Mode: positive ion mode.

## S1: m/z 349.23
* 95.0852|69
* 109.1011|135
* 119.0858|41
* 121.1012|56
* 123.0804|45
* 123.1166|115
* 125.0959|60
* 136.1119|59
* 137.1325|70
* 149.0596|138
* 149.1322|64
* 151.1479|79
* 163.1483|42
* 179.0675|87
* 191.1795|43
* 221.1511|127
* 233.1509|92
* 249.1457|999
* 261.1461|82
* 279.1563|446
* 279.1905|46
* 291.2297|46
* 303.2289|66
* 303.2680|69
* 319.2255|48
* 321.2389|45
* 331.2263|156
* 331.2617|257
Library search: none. No formula scored well. Low-mass fragments fit 151.1479 C11H19+, 149.1322 C11H17+, 137.1325 C10H17+, 136.1119 C9H14N+, 123.1166 C9H15+, 121.1012 C9H13+, 109.1011 C8H13+, 95.0852 C7H11+. Eluted at 11.3 min.

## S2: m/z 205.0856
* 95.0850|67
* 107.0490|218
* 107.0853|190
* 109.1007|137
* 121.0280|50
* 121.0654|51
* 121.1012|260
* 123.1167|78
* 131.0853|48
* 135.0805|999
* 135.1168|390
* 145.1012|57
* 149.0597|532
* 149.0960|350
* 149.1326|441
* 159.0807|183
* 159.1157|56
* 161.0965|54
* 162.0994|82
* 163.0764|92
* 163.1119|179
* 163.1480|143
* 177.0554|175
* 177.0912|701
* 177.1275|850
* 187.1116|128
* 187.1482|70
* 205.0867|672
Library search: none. No formula scored well. Low-mass fragments fit 149.0960 C10H13O+, 145.1012 C11H13+, 135.0805 C9H11O+, 121.0654 C8H9O+, 107.0853 C8H11+, 95.0850 C7H11+. Eluted at 11.2 min.

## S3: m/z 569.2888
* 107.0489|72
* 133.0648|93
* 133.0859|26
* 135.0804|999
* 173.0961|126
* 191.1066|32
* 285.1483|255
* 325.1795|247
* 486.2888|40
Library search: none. No formula scored well. Low-mass fragments fit 135.0804 C9H11O+. Eluted at 11.3 min.

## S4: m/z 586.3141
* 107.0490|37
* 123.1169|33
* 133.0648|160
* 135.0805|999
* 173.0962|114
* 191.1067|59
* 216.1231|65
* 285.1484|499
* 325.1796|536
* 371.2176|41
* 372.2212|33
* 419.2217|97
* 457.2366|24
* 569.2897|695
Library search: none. No formula scored well. Low-mass fragments fit 135.0805 C9H11O+. Eluted at 11.2 min.

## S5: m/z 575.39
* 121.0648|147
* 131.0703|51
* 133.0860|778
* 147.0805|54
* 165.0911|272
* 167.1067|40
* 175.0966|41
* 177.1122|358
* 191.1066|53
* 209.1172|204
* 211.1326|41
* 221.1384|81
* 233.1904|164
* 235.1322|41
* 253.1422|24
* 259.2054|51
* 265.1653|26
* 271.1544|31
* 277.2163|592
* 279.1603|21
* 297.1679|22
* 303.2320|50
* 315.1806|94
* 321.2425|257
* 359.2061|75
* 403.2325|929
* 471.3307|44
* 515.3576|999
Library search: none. No formula scored well. Low-mass fragments fit 133.0860 C6H13O3+, 131.0703 C6H11O3+, 121.0648 C8H9O+. Possible markers: 133.0860 (polyethylene glycol unit). Eluted at 10.8 min.

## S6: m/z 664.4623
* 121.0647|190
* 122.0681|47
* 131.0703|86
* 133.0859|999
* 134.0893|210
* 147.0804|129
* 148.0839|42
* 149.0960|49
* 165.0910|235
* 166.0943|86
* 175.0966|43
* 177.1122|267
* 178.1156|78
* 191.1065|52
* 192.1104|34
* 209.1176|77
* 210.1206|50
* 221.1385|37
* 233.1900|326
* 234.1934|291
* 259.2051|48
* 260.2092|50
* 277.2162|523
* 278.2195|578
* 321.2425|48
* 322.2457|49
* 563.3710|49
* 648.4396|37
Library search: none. No formula scored well. Low-mass fragments fit 133.0859 C6H13O3+, 131.0703 C6H11O3+, 121.0647 C8H9O+. Possible markers: 133.0859 (polyethylene glycol unit). Eluted at 11.5 min.

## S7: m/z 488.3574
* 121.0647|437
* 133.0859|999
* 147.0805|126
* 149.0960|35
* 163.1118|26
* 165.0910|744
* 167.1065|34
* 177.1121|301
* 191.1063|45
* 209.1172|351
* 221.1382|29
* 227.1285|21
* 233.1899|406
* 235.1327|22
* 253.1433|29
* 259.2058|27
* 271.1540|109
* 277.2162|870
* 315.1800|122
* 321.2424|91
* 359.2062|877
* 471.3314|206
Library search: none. No formula scored well. Low-mass fragments fit 133.0859 C6H13O3+, 121.0647 C8H9O+. Possible markers: 133.0859 (polyethylene glycol unit). Eluted at 10.9 min.

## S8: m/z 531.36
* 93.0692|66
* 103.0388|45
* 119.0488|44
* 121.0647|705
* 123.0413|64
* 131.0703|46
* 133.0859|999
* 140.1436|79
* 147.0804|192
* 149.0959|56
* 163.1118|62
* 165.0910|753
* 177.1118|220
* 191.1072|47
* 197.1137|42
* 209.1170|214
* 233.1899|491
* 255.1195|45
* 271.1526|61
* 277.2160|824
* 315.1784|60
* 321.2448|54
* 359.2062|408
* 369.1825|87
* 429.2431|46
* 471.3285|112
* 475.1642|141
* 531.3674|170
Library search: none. No formula scored well. Low-mass fragments fit 163.1118 C11H15O+, 149.0959 C10H13O+, 140.1436 C9H18N+, 133.0859 C6H13O3+, 121.0647 C8H9O+, 93.0692 C7H9+. Possible markers: 133.0859 (polyethylene glycol unit). Eluted at 11.7 min.

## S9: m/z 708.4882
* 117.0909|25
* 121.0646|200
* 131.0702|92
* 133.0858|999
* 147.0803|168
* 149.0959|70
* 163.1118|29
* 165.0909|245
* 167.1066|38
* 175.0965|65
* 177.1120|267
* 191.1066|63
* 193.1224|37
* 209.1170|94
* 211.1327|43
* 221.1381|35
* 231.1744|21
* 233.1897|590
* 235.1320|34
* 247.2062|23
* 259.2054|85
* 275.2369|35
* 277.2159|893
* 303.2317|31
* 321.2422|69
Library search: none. No formula scored well. Low-mass fragments fit 133.0858 C6H13O3+, 131.0702 C6H11O3+. Possible markers: 133.0858 (polyethylene glycol unit). Eluted at 11.5 min.

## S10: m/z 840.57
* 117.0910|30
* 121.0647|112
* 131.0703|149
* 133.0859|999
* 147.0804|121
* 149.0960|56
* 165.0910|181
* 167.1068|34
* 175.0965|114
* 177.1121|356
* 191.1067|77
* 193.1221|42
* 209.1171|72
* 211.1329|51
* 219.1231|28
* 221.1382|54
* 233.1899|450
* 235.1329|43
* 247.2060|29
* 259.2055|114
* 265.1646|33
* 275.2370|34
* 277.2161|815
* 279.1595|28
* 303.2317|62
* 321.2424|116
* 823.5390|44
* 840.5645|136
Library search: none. No formula scored well. Low-mass fragments fit 149.0960 C10H13O+, 133.0859 C6H13O3+, 131.0703 C6H11O3+, 121.0647 C8H9O+. Possible markers: 133.0859 (polyethylene glycol unit). Eluted at 11.6 min.

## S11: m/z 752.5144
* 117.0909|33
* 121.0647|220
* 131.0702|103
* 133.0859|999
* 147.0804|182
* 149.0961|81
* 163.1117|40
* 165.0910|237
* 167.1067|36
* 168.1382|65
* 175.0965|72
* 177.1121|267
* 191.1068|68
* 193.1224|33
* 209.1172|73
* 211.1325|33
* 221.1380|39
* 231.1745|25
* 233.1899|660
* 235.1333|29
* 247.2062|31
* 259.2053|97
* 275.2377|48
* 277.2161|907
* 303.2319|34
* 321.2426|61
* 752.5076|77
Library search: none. No formula scored well. Low-mass fragments fit 168.1382 C10H18NO+, 149.0961 C10H13O+, 133.0859 C6H13O3+, 131.0702 C6H11O3+, 121.0647 C8H9O+. Possible markers: 133.0859 (polyethylene glycol unit). Eluted at 11.2 min.

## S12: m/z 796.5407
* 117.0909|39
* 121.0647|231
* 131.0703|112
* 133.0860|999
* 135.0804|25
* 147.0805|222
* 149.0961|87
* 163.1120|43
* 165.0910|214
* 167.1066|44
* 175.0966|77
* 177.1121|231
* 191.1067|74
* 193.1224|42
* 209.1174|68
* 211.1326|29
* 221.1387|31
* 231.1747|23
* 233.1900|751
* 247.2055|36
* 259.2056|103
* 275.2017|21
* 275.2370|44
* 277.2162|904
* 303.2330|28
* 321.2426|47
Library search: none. No formula scored well. Low-mass fragments fit 149.0961 C10H13O+, 133.0860 C6H13O3+, 131.0703 C6H11O3+, 121.0647 C8H9O+. Possible markers: 133.0860 (polyethylene glycol unit). Eluted at 10.7 min.

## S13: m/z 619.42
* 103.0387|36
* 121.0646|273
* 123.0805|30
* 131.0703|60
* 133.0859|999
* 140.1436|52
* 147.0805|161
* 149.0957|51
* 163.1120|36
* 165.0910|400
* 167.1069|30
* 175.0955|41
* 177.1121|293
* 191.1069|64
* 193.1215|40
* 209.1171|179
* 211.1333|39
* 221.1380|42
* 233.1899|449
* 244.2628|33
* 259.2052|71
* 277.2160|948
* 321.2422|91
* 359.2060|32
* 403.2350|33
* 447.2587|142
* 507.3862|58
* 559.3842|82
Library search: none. No formula scored well. Low-mass fragments fit 140.1436 C9H18N+, 133.0859 C6H13O3+, 131.0703 C6H11O3+. Possible markers: 133.0859 (polyethylene glycol unit). Eluted at 10.8 min.

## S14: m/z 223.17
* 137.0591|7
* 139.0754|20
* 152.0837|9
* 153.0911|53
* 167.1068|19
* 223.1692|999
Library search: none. No formula scored well. Eluted at 11.4 min.

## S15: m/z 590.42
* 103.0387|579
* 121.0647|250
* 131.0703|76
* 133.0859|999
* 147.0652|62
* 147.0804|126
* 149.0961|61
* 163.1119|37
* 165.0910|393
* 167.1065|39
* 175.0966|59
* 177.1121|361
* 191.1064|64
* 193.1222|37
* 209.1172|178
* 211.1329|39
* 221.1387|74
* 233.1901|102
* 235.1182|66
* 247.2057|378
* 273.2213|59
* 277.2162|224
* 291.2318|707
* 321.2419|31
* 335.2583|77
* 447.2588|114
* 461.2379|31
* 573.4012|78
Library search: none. No formula scored well. Low-mass fragments fit 149.0961 C10H13O+, 133.0859 C6H13O3+, 131.0703 C6H11O3+, 121.0647 C8H9O+, 103.0387 C4H7O3+. Possible markers: 133.0859 (polyethylene glycol unit). Eluted at 11.8 min.

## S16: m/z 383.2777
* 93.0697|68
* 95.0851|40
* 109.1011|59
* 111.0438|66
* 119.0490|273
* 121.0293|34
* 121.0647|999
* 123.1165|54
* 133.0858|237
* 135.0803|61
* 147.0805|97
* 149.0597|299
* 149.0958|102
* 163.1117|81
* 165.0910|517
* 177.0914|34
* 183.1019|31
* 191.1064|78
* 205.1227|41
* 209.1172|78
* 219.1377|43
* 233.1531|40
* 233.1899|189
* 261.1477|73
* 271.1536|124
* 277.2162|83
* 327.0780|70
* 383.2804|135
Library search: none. No formula scored well. Low-mass fragments fit 163.1117 C11H15O+, 135.0803 C9H11O+, 133.0858 C6H13O3+, 123.1165 C9H15+, 121.0647 C8H9O+, 109.1011 C8H13+, 93.0697 C7H9+. Possible markers: 133.0858 (polyethylene glycol unit). Eluted at 11.5 min.

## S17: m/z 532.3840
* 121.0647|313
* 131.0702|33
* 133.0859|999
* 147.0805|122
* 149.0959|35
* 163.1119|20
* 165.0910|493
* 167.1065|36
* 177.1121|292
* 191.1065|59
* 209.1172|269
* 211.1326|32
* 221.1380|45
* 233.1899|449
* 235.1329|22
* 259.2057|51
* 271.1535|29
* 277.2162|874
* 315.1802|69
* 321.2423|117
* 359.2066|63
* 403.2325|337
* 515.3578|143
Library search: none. No formula scored well. Low-mass fragments fit 133.0859 C6H13O3+, 121.0647 C8H9O+. Possible markers: 133.0859 (polyethylene glycol unit). Eluted at 11.3 min.

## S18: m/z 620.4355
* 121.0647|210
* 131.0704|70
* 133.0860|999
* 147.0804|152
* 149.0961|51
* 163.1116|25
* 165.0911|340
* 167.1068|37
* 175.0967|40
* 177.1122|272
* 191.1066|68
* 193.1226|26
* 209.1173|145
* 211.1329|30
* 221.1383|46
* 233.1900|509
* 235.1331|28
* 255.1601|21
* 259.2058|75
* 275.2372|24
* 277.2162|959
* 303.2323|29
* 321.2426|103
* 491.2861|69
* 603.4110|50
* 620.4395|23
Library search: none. No formula scored well. Low-mass fragments fit 149.0961 C10H13O+, 133.0860 C6H13O3+, 131.0704 C6H11O3+, 121.0647 C8H9O+. Possible markers: 133.0860 (polyethylene glycol unit). Eluted at 11.8 min.

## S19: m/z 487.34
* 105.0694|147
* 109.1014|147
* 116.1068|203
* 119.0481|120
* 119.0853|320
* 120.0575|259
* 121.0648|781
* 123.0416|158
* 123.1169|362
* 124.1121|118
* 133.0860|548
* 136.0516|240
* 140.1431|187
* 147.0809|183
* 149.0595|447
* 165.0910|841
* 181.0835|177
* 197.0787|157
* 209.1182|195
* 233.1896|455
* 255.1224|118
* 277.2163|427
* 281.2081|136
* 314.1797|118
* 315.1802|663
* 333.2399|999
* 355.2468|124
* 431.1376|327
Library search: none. No formula scored well. Low-mass fragments fit 140.1431 C9H18N+, 133.0860 C6H13O3+, 124.1121 C8H14N+, 123.1169 C9H15+, 121.0648 C8H9O+, 119.0853 C9H11+, 109.1014 C8H13+, 105.0694 C8H9+. Possible markers: 133.0860 (polyethylene glycol unit). Eluted at 11.0 min.

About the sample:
Organism: Homo sapiens
Acquired on: LTQ Orbitrap Velos
Preparation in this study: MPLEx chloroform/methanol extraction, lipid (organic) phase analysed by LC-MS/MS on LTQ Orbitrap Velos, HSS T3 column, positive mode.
Extract: MPLEx chloroform phase (lipids)
Treatment: icMERS-CoV infection
Method: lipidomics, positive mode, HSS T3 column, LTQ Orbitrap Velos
Time: 48 h
Material: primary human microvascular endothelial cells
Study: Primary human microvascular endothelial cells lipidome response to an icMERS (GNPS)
Keywords: omics, lipidomics, MERS-CoV
